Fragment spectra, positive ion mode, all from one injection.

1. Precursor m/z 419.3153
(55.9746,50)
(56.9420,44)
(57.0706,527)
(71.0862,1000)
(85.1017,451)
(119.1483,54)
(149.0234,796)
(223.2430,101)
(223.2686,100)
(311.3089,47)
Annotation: C26H43O4+; most likely C26H42O4 as [M+H]+. No structure assigned. Likely class: Benzene and substituted derivatives. (p = 0.97). tR 42 s.
Possible structures for C26H42O4 [M+H]+ (probability): Diisononyl phthalate, CC(C)CCCCCCOC(=O)c1ccccc1C(=O)OCCCCCCC(C)C, p=0.30 | Bis(3,5,5-trimethylhexyl) phthalate, CC(CCOC(=O)c1ccccc1C(=O)OCCC(C)CC(C)(C)C)CC(C)(C)C, p=0.05 | bis(2,4-dimethylheptyl) benzene-1,2-dicarboxylate, CCCC(C)CC(C)COC(=O)c1ccccc1C(=O)OCC(C)CC(C)CCC, p=0.03 | something else, p=0.62

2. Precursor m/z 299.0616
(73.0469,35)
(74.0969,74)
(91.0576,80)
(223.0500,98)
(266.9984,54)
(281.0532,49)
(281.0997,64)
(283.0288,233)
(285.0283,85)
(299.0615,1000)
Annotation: Likely metal adduct ion. (p = 0.52). tR 42 s.

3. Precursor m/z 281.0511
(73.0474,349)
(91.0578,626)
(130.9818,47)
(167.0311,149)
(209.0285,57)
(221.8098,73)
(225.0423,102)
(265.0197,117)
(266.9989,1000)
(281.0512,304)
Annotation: Likely siloxane background ion. (p = 0.95). tR 43 s.

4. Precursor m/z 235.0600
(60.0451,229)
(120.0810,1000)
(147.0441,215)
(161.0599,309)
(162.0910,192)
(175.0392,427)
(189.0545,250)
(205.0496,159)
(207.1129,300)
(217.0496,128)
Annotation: Losses from the precursor: CH2O to 205.0496, CH2O2 to 189.0545, C2H4O2 to 175.0392, C2H2O3 to 161.0599. No confident formula. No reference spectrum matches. tR 43 s.

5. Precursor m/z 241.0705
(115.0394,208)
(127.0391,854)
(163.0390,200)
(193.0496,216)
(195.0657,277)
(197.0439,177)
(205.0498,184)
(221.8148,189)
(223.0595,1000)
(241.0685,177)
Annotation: Losses from the precursor: H2O to 223.0595, 2 H2O to 205.0498, CH2O2 to 195.0657. By mass alone: 127.0391 C6H7O3+, 115.0394 C5H7O3+. No confident formula. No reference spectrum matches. tR 43 s.

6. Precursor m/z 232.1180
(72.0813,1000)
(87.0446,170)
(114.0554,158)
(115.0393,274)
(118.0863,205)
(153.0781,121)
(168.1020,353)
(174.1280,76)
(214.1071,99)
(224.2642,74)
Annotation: Losses from the precursor: CH2O2 + H2O to 168.1020. [M+H]+ of C10H17NO5; a weak lead is CC(C)C(NC(=O)CCCC(=O)O)C(=O)O or something close to it. Likely class: Carboxylic acids and derivatives. (p = 0.52). tR 43 s.
Possible structures for C10H17NO5 [M+H]+ (probability): CC(C)C(NC(=O)CCCC(=O)O)C(=O)O, p=0.37 | something else, p=0.63

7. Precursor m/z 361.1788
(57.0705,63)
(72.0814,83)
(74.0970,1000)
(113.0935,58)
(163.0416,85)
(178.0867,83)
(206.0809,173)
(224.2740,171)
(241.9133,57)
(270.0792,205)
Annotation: By mass alone: 74.0970 C4H12N+, 72.0814 C4H10N+, 57.0705 C4H9+. Ranked ion formulas (unconfirmed): C19H26ClN4O+ (55% of fragment height). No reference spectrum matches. tR 44 s.

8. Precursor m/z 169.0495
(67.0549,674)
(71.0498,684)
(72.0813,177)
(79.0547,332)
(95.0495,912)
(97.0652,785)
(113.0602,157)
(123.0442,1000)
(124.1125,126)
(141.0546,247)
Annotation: Losses from the precursor: CO to 141.0546, CH2O2 to 123.0442, C2H2O3 to 95.0495. By mass alone: 141.0546 C7H9O3+, 123.0442 C7H7O2+, 113.0602 C6H9O2+, 97.0652 C6H9O+, 95.0495 C6H7O+, 79.0547 C6H7+, 71.0498 C4H7O+, 67.0549 C5H7+. No confident formula. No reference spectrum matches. tR 46 s.

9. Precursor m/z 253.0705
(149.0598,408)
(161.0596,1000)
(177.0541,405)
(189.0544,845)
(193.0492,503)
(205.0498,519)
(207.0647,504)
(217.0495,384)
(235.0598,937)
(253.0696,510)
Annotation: Losses from the precursor: H2O to 235.0598, CH2O2 to 207.0647, C2H4O2 to 193.0492, CH2O2 + H2O to 189.0544. No confident formula. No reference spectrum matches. tR 46 s.

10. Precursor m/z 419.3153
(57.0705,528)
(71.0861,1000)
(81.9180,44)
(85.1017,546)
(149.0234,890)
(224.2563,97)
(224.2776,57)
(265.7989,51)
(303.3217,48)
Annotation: C26H43O4+; most likely C26H42O4 as [M+H]+. No structure assigned. Likely class: Benzene and substituted derivatives. (p = 0.97). tR 47 s.
Possible structures for C26H42O4 [M+H]+ (probability): Diisononyl phthalate, CC(C)CCCCCCOC(=O)c1ccccc1C(=O)OCCCCCCC(C)C, p=0.30 | Bis(3,5,5-trimethylhexyl) phthalate, CC(CCOC(=O)c1ccccc1C(=O)OCCC(C)CC(C)(C)C)CC(C)(C)C, p=0.05 | bis(2,4-dimethylheptyl) benzene-1,2-dicarboxylate, CCCC(C)CC(C)COC(=O)c1ccccc1C(=O)OCC(C)CC(C)CCC, p=0.03 | something else, p=0.62

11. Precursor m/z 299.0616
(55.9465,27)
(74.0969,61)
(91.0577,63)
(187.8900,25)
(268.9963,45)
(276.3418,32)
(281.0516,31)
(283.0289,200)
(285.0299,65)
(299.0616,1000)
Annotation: Likely metal adduct ion. (p = 0.52). tR 48 s.

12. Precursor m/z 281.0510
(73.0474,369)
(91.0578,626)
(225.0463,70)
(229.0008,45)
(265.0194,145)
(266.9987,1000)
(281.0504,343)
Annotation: Likely siloxane background ion. (p = 0.95). tR 48 s.

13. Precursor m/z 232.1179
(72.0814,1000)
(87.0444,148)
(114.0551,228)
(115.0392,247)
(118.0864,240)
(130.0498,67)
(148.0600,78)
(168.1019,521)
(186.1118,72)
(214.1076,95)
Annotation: Losses from the precursor: CH2O2 + H2O to 168.1019. [M+H]+ of C10H17NO5; a weak lead is CC(C)C(NC(=O)CCCC(=O)O)C(=O)O or something close to it. Likely class: Carboxylic acids and derivatives. (p = 0.52). tR 49 s.
Possible structures for C10H17NO5 [M+H]+ (probability): CC(C)C(NC(=O)CCCC(=O)O)C(=O)O, p=0.37 | something else, p=0.63

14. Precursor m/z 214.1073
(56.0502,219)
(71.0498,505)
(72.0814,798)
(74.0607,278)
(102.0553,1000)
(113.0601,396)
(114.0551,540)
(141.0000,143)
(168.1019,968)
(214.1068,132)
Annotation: Losses from the precursor: CH2O2 to 168.1019. [M+H]+ of C10H15NO4; best candidate, uncertain: 3-oxo-C6-homoserine lactone, CCCC(=O)CC(=O)NC1CCOC1=O. Likely class: Carboxylic acids and derivatives. (p = 0.52). tR 49 s.
Possible structures for C10H15NO4 [M+H]+ (probability): 3-oxo-C6-homoserine lactone, CCCC(=O)CC(=O)NC1CCOC1=O, p=0.52 | C#CCCCC(=O)NC(C(=O)O)C(C)O (in silico), p=0.06 | 5-oxo-N-[(3S)-2-oxooxolan-3-yl]hexanamide, CC(=O)CCCC(=O)NC1CCOC1=O, p=0.05 | 4-methyl-3-oxo-N-[(3S)-2-oxooxolan-3-yl]pentanamide, CC(C)C(=O)CC(=O)NC1CCOC1=O, p=0.05 | something else, p=0.32

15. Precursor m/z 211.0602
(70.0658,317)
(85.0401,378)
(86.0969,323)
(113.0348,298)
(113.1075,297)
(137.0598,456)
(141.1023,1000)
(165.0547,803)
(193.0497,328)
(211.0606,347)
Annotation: Losses from the precursor: H2O to 193.0497, CH2O2 to 165.0547, C2H2O3 to 137.0598. By mass alone: 85.0401 C3H5N2O+. No confident formula. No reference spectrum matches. tR 49 s.

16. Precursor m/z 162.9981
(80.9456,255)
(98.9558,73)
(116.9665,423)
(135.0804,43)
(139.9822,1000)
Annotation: Likely inorganic or metal-containing ion. (p = 0.80). tR 50 s.

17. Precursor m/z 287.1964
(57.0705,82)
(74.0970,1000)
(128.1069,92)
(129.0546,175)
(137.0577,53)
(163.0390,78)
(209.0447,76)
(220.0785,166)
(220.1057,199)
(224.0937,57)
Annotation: C14H27N2O4+; most likely C14H26N2O4 as [M+H]+. No structure assigned. (p = 0.79). tR 50 s.

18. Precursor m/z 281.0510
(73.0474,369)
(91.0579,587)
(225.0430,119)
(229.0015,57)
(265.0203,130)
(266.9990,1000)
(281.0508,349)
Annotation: Likely siloxane background ion. (p = 0.95). tR 53 s.

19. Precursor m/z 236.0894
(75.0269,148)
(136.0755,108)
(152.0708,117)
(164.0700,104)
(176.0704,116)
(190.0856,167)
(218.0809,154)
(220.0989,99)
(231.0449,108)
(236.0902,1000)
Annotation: Losses from the precursor: CH2O2 to 190.0856. The ion is C10H15NNaO4+. Another ion of the same compound would help confirm this. tR 54 s.

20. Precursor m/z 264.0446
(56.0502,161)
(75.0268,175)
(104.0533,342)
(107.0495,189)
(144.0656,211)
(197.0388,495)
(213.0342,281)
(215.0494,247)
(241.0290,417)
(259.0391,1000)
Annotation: By mass alone: 107.0495 C7H7O+. No confident formula. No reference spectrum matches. tR 54 s.

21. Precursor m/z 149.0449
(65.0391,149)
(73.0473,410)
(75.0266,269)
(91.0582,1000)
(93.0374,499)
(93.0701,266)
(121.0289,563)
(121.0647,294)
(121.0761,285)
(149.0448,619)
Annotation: No confident formula. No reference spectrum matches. tR 54 s.

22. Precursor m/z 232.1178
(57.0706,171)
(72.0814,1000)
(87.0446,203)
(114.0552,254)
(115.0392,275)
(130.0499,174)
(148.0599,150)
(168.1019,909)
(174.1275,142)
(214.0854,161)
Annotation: Losses from the precursor: CH2O2 + H2O to 168.1019. [M+H]+ of C10H17NO5; a weak lead is CC(C)C(NC(=O)CCCC(=O)O)C(=O)O or something close to it. Likely class: Carboxylic acids and derivatives. (p = 0.52). tR 55 s.
Possible structures for C10H17NO5 [M+H]+ (probability): CC(C)C(NC(=O)CCCC(=O)O)C(=O)O, p=0.37 | something else, p=0.63

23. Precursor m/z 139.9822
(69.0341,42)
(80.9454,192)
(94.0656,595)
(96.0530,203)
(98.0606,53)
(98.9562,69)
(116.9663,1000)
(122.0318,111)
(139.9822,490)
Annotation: Likely inorganic or metal-containing ion. (p = 0.80). tR 55 s.

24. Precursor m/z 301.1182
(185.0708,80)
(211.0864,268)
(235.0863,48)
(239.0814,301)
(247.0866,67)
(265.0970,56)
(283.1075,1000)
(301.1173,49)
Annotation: Losses from the precursor: H2O to 283.1075. [M+H]+ of C16H16N2O4; best candidate, uncertain: 3,4,5-trihydroxy-1-(9H-pyrido[3,4-b]indol-1-yl)pentan-1-one, O=C(CC(O)C(O)CO)c1nccc2c1[nH]c1ccccc12. Likely class: Harmala alkaloids. (p = 0.64). tR 56 s.
Possible structures for C16H16N2O4 [M+H]+ (probability): 3,4,5-trihydroxy-1-(9H-pyrido[3,4-b]indol-1-yl)pentan-1-one, O=C(CC(O)C(O)CO)c1nccc2c1[nH]c1ccccc12, p=0.64 | 3,4,5-trihydroxy-2-(9H-pyrido[3,4-b]indol-1-yl)pentanal, O=CC(c1nccc2c1[nH]c1ccccc12)C(O)C(O)CO, p=0.03 | something else, p=0.33

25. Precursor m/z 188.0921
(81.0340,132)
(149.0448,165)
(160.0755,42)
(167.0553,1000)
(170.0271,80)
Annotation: Likely siloxane background ion. (p = 0.95). tR 57 s.

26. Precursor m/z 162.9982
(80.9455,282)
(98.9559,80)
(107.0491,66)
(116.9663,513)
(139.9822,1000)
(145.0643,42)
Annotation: Likely inorganic or metal-containing ion. (p = 0.80). tR 58 s.

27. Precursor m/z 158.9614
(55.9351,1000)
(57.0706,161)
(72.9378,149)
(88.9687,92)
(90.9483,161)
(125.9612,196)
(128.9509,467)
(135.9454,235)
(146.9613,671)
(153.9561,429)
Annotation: Likely inorganic or metal-containing ion. (p = 0.80). tR 58 s.

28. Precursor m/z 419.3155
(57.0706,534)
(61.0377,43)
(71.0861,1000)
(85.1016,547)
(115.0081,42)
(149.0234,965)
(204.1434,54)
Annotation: C26H43O4+; most likely C26H42O4 as [M+H]+. No structure assigned. Likely class: Benzene and substituted derivatives. (p = 0.98). tR 58 s.
Possible structures for C26H42O4 [M+H]+ (probability): Diisononyl phthalate, CC(C)CCCCCCOC(=O)c1ccccc1C(=O)OCCCCCCC(C)C, p=0.30 | Bis(3,5,5-trimethylhexyl) phthalate, CC(CCOC(=O)c1ccccc1C(=O)OCCC(C)CC(C)(C)C)CC(C)(C)C, p=0.05 | bis(2,4-dimethylheptyl) benzene-1,2-dicarboxylate, CCCC(C)CC(C)COC(=O)c1ccccc1C(=O)OCC(C)CC(C)CCC, p=0.03 | something else, p=0.62

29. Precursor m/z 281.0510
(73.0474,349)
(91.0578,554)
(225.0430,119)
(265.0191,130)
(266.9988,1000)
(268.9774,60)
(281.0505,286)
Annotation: Likely siloxane background ion. (p = 0.95). tR 59 s.

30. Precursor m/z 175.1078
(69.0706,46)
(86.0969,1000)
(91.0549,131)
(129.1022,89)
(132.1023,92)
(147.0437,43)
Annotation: [M+H]+ of C7H14N2O3; a weak lead is 2-(carbamoylamino)-3-methylpentanoic acid, CCC(C)C(NC(N)=O)C(=O)O or something close to it. Likely class: Carboxylic acids and derivatives. (p = 0.51). tR 59 s.
Possible structures for C7H14N2O3 [M+H]+ (probability): 2-(carbamoylamino)-3-methylpentanoic acid, CCC(C)C(NC(N)=O)C(=O)O, p=0.40 | CC(C)CC(NC(N)=O)C(=O)O, p=0.04 | something else, p=0.56

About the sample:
Listed for the study as a whole: Botrytis cinerea, Bacillus subtilis
Acquired on: Q Exactive HF
Run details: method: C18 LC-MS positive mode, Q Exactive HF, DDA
Title: Botrytis-Bacillus - Interaction
MassIVE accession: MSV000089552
